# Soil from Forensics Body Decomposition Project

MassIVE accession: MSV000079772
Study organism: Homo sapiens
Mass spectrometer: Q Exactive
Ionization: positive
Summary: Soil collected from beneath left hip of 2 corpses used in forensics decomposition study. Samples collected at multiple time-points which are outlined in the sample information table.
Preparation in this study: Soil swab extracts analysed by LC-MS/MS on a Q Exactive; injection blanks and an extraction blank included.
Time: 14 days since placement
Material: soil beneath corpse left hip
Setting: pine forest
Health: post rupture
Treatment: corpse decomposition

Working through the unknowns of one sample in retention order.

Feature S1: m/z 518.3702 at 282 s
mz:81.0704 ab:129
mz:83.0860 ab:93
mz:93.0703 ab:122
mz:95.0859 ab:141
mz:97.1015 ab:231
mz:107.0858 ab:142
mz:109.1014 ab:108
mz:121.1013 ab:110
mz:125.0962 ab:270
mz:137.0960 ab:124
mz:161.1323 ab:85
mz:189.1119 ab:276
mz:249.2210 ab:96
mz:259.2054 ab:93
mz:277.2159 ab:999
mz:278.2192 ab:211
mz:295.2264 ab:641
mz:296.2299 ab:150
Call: Tentative composition C27H52NO8+. This ion alone may not settle the call. Estimated probability 0.66.

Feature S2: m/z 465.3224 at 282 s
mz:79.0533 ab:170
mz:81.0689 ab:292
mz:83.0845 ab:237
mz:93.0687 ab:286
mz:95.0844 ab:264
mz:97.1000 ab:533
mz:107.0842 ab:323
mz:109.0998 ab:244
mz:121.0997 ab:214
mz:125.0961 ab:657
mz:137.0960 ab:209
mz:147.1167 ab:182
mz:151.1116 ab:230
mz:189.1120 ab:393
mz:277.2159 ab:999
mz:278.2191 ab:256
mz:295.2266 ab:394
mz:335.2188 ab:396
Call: Fragments with one fitting formula: 147.1167 C11H15+, 137.0960 C9H13O+. Formula: undetermined. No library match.

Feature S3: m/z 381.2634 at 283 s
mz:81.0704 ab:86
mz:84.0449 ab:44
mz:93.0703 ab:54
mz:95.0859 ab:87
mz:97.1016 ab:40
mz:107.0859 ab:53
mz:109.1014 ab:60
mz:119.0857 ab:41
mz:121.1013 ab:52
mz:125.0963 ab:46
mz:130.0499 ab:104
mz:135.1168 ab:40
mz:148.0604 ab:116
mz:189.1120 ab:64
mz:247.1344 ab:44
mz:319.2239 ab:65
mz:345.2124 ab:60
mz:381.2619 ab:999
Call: Fragments with one fitting formula: 130.0499 C5H8NO3+, 109.1014 C8H13+, 95.0859 C7H11+, 93.0703 C7H9+, 81.0704 C6H9+. Formula: undetermined. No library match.

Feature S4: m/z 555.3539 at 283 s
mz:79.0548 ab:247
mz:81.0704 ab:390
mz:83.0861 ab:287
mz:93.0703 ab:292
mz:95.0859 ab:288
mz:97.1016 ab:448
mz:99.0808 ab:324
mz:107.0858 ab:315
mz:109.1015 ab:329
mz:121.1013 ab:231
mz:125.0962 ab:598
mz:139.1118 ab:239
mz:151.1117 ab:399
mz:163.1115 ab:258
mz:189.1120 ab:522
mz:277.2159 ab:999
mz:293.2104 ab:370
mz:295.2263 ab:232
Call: Fragments with one fitting formula: 151.1117 C10H15O+, 109.1015 C8H13+, 99.0808 C6H11O+, 97.1016 C7H13+, 81.0704 C6H9+. Candidate ion formulas, none certain: C30H51O9+ (score 0.35, explains 96%). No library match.

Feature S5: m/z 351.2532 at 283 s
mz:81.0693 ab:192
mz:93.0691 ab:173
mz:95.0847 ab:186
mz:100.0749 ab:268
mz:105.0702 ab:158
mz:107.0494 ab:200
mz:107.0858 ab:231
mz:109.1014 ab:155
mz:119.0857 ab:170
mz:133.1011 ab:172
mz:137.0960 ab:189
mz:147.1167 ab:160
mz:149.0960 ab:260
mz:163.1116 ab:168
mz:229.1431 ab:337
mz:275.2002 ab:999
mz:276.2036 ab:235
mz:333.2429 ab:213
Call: Mass differences fit H2O to 333.2429. Ion C21H35O4+, likely [M+H]+ of C21H34O4; structure open. Estimated probability 0.84.

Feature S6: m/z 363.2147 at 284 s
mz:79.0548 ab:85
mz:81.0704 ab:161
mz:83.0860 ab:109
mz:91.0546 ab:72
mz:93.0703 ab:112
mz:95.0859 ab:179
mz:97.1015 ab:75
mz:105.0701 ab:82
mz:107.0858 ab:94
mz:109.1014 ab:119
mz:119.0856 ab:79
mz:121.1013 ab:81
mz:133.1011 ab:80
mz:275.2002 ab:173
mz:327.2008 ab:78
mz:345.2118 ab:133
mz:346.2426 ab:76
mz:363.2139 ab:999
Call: Tentative composition C19H32NaO5+. This ion alone may not settle the call. Estimated probability 0.64.

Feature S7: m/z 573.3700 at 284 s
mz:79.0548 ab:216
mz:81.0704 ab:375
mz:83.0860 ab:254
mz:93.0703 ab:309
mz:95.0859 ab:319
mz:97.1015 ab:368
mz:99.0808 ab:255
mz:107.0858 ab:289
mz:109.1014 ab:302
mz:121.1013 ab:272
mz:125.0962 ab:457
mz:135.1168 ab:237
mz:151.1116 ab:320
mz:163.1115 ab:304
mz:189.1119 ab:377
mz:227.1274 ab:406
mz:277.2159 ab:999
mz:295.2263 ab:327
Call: Fragments with one fitting formula: 109.1014 C8H13+, 97.1015 C7H13+, 95.0859 C7H11+, 93.0703 C7H9+, 81.0704 C6H9+. Candidate ion formulas, none certain: C34H54O5P+ (score 0.29, explains 96%). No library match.

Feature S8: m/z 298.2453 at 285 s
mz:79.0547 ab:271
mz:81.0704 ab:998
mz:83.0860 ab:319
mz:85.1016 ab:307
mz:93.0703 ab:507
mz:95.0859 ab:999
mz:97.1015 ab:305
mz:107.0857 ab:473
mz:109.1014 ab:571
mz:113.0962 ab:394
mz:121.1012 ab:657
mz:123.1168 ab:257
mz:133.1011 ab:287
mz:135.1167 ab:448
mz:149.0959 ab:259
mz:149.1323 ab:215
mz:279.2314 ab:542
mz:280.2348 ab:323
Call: Mass differences fit H2O to 280.2348. Tentative composition C18H33O3+. The selected precursor is its M+1 isotope peak. Estimated probability 0.52.

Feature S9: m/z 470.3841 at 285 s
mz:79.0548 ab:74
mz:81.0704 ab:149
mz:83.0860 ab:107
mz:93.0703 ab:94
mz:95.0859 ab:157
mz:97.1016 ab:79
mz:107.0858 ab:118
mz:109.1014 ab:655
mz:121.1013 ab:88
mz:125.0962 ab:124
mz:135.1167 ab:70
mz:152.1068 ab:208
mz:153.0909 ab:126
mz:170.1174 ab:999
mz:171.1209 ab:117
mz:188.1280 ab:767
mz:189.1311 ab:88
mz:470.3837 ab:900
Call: Peaks explained: 188.1280 C9H18NO3+, 170.1174 C9H16NO2+, 152.1068 C9H14NO+, 109.1014 C8H13+. Tentative composition C27H52NO5+. Estimated probability 0.76.

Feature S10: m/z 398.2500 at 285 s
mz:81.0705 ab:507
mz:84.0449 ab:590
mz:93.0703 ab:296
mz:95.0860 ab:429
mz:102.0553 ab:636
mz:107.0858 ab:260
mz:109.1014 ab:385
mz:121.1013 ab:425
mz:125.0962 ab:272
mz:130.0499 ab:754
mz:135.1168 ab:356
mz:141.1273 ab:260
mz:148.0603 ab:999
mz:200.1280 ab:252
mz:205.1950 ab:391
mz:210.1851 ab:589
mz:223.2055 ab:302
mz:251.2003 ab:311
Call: Fragments with one fitting formula: 130.0499 C5H8NO3+, 102.0553 C4H8NO2+, 95.0860 C7H11+, 84.0449 C4H6NO+, 81.0705 C6H9+. Possible markers: 84.0449 (glutamate or glutamine fragment). Candidate ion formulas, none certain: C19H37NNaO6+ (score 0.11, explains 100%). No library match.

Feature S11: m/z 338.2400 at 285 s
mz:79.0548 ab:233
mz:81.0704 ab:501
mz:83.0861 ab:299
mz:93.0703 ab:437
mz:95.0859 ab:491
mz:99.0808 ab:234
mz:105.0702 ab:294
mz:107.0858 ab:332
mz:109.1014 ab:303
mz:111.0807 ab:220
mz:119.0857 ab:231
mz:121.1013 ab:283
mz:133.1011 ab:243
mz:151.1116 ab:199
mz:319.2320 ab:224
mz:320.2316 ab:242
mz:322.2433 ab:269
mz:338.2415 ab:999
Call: Fragments with one fitting formula: 109.1014 C8H13+, 107.0858 C8H11+, 95.0859 C7H11+, 93.0703 C7H9+, 81.0704 C6H9+. Formula: undetermined. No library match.

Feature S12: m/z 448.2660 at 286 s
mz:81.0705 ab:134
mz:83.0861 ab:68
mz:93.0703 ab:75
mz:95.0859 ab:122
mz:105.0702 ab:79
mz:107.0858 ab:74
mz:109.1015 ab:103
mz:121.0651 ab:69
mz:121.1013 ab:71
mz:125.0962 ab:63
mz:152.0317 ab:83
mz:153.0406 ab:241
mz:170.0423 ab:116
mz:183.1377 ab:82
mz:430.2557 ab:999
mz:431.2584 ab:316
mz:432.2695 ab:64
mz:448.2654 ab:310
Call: Mass differences fit H2O to 430.2557. Fragments with one fitting formula: 109.1015 C8H13+, 105.0702 C8H9+, 95.0859 C7H11+, 93.0703 C7H9+, 81.0705 C6H9+. Formula: undetermined. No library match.

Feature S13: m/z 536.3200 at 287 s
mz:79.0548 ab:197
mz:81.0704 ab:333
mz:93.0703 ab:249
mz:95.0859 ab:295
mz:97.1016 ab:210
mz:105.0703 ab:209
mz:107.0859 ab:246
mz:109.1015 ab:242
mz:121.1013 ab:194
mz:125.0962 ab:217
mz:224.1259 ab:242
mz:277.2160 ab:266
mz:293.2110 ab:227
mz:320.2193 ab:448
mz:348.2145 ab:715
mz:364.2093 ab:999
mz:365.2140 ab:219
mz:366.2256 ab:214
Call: Fragments with one fitting formula: 109.1015 C8H13+, 107.0859 C8H11+, 95.0859 C7H11+, 93.0703 C7H9+, 81.0704 C6H9+. Candidate ion formulas, none certain: C29H46NO8+ (score 0.14, explains 92%). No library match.

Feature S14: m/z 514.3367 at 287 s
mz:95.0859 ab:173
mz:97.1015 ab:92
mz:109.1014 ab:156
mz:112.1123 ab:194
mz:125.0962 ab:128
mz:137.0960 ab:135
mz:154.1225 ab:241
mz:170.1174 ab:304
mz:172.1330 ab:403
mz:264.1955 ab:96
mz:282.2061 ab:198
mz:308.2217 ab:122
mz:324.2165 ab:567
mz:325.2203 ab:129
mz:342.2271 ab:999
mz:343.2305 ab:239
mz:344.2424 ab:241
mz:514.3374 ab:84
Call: Fragments with one fitting formula: 137.0960 C9H13O+, 112.1123 C7H14N+, 109.1014 C8H13+, 97.1015 C7H13+, 95.0859 C7H11+. Candidate ion formulas, none certain: C27H48NO8+ (score 0.81, explains 91%). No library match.

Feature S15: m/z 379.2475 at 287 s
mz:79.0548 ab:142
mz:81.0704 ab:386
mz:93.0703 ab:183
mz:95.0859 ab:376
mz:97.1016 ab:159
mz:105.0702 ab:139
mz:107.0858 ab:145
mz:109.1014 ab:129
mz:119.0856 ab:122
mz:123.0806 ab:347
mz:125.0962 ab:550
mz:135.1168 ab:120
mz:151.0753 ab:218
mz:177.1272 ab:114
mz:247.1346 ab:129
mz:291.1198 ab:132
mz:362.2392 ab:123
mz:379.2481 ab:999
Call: Ion C22H35O5+, likely [M+H]+ of C22H34O5; structure open. Estimated probability 0.72.

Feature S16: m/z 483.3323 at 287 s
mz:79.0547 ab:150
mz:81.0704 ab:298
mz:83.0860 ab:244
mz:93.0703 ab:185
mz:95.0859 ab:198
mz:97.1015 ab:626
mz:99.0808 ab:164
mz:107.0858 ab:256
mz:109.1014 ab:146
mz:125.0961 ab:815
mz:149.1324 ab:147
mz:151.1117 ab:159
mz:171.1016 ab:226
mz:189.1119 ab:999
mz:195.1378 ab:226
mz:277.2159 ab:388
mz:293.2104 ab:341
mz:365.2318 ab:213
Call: Fragments with one fitting formula: 171.1016 C9H15O3+, 107.0858 C8H11+, 97.1015 C7H13+, 83.0860 C6H11+, 81.0704 C6H9+. Candidate ion formulas, none certain: C27H47O7+ (score 0.60, explains 100%). Top candidate: [M+H]+ of C27H46O7. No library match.

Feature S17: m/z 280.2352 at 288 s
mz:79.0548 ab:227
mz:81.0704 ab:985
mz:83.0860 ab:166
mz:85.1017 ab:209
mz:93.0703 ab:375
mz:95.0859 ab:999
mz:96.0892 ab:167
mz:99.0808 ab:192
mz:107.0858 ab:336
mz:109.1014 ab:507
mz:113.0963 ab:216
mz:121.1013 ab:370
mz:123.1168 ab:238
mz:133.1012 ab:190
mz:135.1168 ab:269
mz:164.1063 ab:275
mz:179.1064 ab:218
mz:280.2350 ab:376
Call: The ion is C18H31O2+. The selected precursor is its M+1 isotope peak. Estimated probability 0.98.

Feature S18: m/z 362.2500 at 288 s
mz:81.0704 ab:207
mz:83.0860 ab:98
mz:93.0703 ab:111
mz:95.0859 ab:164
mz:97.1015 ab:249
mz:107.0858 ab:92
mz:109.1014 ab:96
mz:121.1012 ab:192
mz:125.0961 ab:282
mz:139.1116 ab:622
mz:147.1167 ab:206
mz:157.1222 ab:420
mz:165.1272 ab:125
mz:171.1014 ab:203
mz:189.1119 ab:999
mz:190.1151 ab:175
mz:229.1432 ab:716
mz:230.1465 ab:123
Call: Fragments with one fitting formula: 147.1167 C11H15+, 97.1015 C7H13+, 95.0859 C7H11+, 93.0703 C7H9+, 81.0704 C6H9+. Formula: undetermined. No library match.

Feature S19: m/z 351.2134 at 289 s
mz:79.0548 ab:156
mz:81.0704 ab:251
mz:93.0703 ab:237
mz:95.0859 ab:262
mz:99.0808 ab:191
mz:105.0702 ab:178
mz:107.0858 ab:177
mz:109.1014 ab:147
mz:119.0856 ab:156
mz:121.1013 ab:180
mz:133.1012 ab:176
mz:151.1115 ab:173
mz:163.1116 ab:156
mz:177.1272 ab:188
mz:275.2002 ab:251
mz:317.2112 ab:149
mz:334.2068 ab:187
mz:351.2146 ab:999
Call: Tentative composition C18H32NaO5+. The call may need more than this one scan. Estimated probability 0.51.

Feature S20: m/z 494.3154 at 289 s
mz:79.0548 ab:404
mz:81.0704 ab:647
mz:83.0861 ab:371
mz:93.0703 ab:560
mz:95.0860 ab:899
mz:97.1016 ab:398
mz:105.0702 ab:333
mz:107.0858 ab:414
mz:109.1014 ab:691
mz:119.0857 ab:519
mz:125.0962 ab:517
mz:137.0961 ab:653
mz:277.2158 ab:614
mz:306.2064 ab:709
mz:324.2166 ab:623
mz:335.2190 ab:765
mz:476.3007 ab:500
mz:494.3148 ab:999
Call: Fragments with one fitting formula: 137.0961 C9H13O+, 109.1014 C8H13+, 95.0860 C7H11+, 93.0703 C7H9+, 81.0704 C6H9+. Formula: undetermined. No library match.

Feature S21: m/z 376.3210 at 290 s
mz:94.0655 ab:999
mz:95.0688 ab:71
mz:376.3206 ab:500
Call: Tentative composition C24H42NO2+. Estimated probability 0.59.

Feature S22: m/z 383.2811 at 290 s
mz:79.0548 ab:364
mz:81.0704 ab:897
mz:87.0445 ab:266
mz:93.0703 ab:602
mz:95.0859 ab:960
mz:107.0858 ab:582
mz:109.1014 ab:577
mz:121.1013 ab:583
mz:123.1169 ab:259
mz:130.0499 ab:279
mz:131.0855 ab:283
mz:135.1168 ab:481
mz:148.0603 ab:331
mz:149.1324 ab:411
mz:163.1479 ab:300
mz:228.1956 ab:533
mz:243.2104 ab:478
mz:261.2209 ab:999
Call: Fragments: 261.2209 C18H29O+, 95.0859 C7H11+. Ion C22H39O5+, likely [M+H]+ of C22H38O5; structure open. Likely class: Fatty Acyls. Estimated probability 0.83.

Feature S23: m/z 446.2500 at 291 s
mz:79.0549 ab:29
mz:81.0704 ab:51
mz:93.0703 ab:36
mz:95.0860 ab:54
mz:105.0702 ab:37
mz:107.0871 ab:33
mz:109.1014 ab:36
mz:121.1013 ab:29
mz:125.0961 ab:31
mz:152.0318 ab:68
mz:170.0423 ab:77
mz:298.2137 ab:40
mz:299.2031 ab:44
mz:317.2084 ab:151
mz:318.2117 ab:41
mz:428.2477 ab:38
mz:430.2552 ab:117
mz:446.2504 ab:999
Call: Mass differences fit C5H7NO3 to 317.2084. Ion C23H37NNaO6+, likely [M+Na]+ of C23H37NO6; structure open. Likely class: Carboxylic acids and derivatives. This ion alone may not settle the call. Estimated probability 0.76.

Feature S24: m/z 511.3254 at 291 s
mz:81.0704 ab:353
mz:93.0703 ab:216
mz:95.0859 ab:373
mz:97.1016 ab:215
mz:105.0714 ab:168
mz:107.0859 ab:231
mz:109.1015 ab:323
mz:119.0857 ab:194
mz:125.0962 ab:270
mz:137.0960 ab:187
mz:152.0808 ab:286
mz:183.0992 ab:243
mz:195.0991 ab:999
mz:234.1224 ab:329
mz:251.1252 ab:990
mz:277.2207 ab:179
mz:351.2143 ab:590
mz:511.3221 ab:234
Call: Fragments with one fitting formula: 109.1015 C8H13+, 107.0859 C8H11+, 95.0859 C7H11+, 93.0703 C7H9+, 81.0704 C6H9+. Formula: undetermined. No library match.

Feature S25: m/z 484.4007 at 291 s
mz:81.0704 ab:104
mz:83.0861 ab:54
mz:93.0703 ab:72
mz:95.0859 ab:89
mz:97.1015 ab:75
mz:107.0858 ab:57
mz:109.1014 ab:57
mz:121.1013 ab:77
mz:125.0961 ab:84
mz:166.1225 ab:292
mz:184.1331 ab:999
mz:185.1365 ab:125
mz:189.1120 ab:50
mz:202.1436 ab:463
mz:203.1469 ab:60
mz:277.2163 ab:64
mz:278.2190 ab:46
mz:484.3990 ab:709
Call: Main product ions: 202.1436 C10H20NO3+, 184.1331 C10H18NO2+, 166.1225 C10H16NO+, 97.1015 C7H13+, 95.0859 C7H11+, 81.0704 C6H9+. A weak lead: Cer 28:2;O4, C28H53NO5, [M+H]+. Estimated probability 0.50.
